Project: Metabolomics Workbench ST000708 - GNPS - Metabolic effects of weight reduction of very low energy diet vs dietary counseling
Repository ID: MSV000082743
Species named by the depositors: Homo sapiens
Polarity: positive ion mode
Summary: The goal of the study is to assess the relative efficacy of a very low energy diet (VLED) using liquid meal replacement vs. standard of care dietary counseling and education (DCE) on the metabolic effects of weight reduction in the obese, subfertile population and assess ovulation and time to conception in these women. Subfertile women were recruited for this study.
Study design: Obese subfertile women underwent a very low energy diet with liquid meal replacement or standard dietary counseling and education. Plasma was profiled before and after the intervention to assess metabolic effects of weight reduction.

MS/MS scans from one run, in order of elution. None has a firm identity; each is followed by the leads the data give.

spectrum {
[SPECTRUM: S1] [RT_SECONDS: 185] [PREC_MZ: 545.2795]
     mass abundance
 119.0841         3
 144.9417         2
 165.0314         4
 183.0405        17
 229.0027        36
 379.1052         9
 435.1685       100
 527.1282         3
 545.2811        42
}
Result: No formula scored well. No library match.

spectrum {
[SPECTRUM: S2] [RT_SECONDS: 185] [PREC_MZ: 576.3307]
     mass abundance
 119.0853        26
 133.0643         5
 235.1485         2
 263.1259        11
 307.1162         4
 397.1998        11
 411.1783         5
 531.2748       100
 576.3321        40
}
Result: Low-mass fragments fit 119.0853 C9H11+. Formula candidates: C35H46NO6+, score 0.11. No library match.

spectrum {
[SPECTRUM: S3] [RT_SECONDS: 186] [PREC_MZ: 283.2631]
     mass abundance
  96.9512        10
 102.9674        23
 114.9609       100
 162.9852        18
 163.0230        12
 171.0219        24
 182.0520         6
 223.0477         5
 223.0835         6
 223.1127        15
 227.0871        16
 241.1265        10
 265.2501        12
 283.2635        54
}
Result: Ion formula probably C18H35O2+. Some main peaks are unassigned, so the spectrum may be mixed.

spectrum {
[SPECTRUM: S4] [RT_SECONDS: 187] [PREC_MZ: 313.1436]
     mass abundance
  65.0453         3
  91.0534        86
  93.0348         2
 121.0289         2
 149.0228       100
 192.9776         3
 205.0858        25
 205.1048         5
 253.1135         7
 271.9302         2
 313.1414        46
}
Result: Likely Benzyl butyl phthalate, CCCCOC(=O)c1ccccc1C(=O)OCc1ccccc1 or a close isomer (C19H20O4, [M+H]+). Likely class: Benzene and substituted derivatives. Confidence 0.81.
Candidates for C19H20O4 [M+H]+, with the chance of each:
- Benzyl butyl phthalate, CCCCOC(=O)c1ccccc1C(=O)OCc1ccccc1, p=45%
- something else, p=55%
Peak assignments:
- 91.0534 C7H7+
- 149.0228 C8H5O3+
- 205.0858 C12H13O3+
- 313.1414 C19H21O4+ precursor

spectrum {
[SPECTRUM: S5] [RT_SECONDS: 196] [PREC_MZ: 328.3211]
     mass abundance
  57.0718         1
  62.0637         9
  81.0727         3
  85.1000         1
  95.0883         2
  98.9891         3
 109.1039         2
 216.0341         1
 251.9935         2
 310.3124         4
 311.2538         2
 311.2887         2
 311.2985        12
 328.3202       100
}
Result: Ion formula C20H42NO2+; adduct and structure open.

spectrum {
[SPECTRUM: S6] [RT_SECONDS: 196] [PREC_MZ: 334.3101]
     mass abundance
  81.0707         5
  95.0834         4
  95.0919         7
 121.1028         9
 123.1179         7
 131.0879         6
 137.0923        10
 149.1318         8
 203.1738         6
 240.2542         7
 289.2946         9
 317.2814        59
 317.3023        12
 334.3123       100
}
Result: Low-mass fragments fit 149.1318 C11H17+, 81.0707 C6H9+. No formula scored well. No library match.

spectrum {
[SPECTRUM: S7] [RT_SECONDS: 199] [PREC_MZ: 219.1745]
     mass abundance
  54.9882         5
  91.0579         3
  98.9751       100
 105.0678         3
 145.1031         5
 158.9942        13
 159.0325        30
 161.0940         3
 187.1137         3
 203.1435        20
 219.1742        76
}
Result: Ion formula C15H23O+; adduct and structure open. This scan alone may not settle the call. Some main peaks are unassigned, so the spectrum may be mixed.

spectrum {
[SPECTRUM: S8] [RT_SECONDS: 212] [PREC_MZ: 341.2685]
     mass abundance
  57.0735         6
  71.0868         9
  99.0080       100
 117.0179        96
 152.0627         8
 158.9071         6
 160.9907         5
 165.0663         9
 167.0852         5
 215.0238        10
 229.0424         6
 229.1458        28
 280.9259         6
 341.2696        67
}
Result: Ion formula probably C20H37O4+. This spectrum alone may not be enough to confirm it. Confidence 0.57.
Candidates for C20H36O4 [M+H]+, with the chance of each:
- Bis(2-ethylhexyl), CCCCC(CC)COC(=O)C=CC(=O)OCC(CC)CCCC, p=43%
- something else, p=57%
Peak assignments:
- 99.0080 C4H3O3+
- 117.0179 C4H5O4+
- 341.2696 C20H37O4+ precursor

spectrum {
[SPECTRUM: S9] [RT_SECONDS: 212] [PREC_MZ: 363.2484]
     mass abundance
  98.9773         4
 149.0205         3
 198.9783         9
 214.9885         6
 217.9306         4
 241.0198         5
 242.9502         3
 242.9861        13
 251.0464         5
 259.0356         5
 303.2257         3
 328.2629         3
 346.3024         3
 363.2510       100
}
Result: Ion formula probably C20H36NaO4+. This ion alone may not settle the call.

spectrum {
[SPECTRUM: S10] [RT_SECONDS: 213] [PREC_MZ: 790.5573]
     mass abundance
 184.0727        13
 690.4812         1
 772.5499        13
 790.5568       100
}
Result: C42H81NO10P+; most likely C42H80NO10P as [M+H]+. No structure assigned. Likely class: Glycerophospholipids. Confidence 0.75.
Peak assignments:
- 184.0727 C5H15NO4P+
- 772.5499 C42H79NO9P+ (loss of H2O)
- 790.5568 C42H81NO10P+ precursor

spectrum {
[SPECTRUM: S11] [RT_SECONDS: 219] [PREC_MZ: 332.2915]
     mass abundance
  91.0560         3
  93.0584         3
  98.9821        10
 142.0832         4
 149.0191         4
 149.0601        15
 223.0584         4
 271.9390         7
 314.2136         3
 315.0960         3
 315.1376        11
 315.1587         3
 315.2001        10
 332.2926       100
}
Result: Ion formula probably C20H39NNaO+. This ion alone may not settle the call.

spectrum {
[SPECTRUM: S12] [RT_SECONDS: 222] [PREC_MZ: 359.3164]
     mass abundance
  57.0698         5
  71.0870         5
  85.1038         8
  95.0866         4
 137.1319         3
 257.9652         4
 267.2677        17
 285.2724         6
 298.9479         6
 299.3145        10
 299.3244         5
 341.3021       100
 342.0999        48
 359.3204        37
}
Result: Ion formula probably C21H43O4+. This scan alone may not settle the call.

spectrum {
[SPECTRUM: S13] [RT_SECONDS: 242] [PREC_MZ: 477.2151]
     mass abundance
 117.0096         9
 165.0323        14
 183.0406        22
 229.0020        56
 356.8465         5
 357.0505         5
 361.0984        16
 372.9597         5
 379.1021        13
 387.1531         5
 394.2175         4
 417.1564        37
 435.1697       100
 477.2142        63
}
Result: Ion formula probably C22H39O7P2+. Confidence 0.74.
Peak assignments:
- 229.0020 C5H11O6P2+
- 417.1564 C19H31O6P2+ (loss of C3H8O)
- 435.1697 C19H33O7P2+ (loss of C3H6)
- 477.2142 C22H39O7P2+ precursor

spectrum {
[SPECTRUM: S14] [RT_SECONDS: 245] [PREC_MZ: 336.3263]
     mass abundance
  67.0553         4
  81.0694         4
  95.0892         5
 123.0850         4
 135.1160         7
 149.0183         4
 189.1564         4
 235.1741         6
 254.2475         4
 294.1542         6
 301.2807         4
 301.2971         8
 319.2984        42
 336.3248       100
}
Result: Ion formula probably C22H42NO+. Confidence 0.89.
Peak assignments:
- 81.0694 C6H9+
- 135.1160 C10H15+
- 254.2475 C16H32NO+ (loss of C6H10)
- 319.2984 C22H39O+ (loss of NH3)
- 336.3248 C22H42NO+ precursor

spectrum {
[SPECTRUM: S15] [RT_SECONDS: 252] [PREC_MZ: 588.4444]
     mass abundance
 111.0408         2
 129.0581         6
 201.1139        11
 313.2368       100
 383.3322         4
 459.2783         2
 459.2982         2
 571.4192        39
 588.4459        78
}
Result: Ion formula probably C32H62NO8+. Confidence 0.53.
Peak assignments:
- 201.1139 C13H15NO+•
- 313.2368 C18H33O4+
- 571.4192 C32H59O8+ (loss of NH3)
- 588.4459 C32H62NO8+ precursor

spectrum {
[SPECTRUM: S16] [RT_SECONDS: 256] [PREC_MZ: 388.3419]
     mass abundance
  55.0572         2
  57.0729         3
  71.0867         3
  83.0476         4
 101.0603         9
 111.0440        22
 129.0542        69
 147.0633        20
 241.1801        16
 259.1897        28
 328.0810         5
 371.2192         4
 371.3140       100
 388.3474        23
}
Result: Likely Di(2-ethylhexyl) adipate, CCCCC(CC)COC(=O)CCCCC(=O)OCC(CC)CCCC (C22H42O4, [M+NH4]+). Likely class: Fatty Acyls. Confidence 0.85.
Candidates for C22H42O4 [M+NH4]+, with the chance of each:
- Di(2-ethylhexyl) adipate, CCCCC(CC)COC(=O)CCCCC(=O)OCC(CC)CCCC, p=85%
- Dioctyl adipate, CCCCCCCCOC(=O)CCCCC(=O)OCCCCCCCC, p=7%
- something else, p=8%
Peak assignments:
- 101.0603 C5H9O2+
- 111.0440 C6H7O2+
- 129.0542 C6H9O3+
- 259.1897 C14H27O4+ (*OC(=O)CCCCC(=O)OCC(CC)CCCC)
- 371.3140 C22H43O4+ (loss of NH3)

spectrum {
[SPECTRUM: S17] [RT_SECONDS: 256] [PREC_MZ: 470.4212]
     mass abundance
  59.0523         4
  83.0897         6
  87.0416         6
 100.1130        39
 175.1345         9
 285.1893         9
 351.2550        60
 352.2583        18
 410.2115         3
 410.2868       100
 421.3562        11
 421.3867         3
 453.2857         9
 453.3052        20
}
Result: Ion formula probably C28H56NO4+.

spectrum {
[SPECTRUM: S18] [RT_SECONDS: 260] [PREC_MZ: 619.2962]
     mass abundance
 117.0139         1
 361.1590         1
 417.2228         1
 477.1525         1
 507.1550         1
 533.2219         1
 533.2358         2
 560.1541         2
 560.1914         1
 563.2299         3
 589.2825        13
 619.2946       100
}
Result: Precursor loses CH2O to 589.2825, C4H8 to 563.2299. No formula scored well. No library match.

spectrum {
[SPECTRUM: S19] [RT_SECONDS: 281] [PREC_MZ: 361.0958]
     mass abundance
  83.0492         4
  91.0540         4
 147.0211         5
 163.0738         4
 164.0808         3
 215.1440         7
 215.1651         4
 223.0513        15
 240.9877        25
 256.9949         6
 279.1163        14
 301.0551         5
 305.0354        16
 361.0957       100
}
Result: Low-mass fragments fit 91.0540 C7H7+, 83.0492 C5H7O+. Often a marker: 91.0540 (benzyl or tropylium); isomers are possible. No formula scored well. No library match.

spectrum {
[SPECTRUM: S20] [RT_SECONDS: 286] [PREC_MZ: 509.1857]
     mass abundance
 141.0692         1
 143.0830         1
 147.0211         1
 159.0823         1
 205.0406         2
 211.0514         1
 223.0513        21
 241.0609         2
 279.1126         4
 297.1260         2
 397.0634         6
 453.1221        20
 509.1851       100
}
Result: Likely metal adduct ion. Confidence 0.66.

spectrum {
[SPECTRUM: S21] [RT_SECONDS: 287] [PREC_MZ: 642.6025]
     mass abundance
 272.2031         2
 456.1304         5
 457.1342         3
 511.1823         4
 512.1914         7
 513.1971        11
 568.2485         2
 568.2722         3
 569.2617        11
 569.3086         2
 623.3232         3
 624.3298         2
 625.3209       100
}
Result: Ion formula probably C39H80NO5+. Some main peaks are unassigned, so the spectrum may be mixed.

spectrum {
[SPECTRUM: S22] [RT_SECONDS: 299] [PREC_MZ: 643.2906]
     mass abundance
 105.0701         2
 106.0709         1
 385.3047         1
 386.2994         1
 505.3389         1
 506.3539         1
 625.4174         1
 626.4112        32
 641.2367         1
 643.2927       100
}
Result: Ion formula probably C33H50NaO7P2+. This ion alone may not settle the call.

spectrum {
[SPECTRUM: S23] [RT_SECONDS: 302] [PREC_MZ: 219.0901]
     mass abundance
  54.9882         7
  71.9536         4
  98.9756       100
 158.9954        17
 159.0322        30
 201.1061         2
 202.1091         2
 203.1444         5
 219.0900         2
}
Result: Likely metal adduct ion. Confidence 0.71.

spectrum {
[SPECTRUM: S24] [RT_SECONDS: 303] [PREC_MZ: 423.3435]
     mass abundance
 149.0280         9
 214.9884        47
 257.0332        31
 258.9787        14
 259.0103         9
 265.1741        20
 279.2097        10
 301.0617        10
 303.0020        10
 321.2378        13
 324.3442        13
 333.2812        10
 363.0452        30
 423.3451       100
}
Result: No formula scored well. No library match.

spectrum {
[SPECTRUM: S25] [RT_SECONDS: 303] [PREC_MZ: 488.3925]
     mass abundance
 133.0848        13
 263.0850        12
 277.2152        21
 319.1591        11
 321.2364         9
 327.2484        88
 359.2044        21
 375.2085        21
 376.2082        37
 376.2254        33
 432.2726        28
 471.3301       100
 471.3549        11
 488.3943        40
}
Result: Ion formula C27H54NO6+; adduct and structure open. This scan alone may not settle the call.

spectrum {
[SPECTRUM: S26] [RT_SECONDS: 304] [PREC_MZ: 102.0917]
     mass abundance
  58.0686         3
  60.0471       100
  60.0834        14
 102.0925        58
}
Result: Ion formula probably C5H12NO+. Some main peaks are unassigned, so the spectrum may be mixed.

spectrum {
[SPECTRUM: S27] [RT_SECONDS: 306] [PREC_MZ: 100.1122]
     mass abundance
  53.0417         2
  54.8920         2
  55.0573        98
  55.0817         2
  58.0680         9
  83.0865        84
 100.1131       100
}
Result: Ion formula C6H14N+; adduct and structure open. This scan alone may not settle the call.

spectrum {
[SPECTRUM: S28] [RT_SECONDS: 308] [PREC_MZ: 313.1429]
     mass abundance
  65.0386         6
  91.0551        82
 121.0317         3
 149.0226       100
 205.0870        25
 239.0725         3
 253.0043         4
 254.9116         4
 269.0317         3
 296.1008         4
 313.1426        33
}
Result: Likely Benzyl butyl phthalate, CCCCOC(=O)c1ccccc1C(=O)OCc1ccccc1 or a close isomer (C19H20O4, [M+H]+). Likely class: Benzene and substituted derivatives. This scan alone may not settle the call. Confidence 0.80.
Candidates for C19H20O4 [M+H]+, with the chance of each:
- Benzyl butyl phthalate, CCCCOC(=O)c1ccccc1C(=O)OCc1ccccc1, p=80%
- something else, p=20%
Peak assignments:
- 65.0386 C5H5+
- 91.0551 C7H7+
- 149.0226 C8H5O3+
- 313.1426 C19H21O4+ precursor

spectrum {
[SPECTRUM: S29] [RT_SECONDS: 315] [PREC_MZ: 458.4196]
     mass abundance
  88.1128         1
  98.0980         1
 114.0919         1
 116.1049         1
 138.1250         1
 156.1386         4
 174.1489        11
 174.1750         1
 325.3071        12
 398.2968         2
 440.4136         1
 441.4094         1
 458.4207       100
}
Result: Ion formula probably C27H56NO4+. This scan alone may not settle the call. Confidence 0.69.
Peak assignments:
- 88.1128 C5H14N+
- 114.0919 C6H12NO+
- 156.1386 C9H18NO+
- 174.1489 C9H20NO2+
- 458.4207 C27H56NO4+ precursor
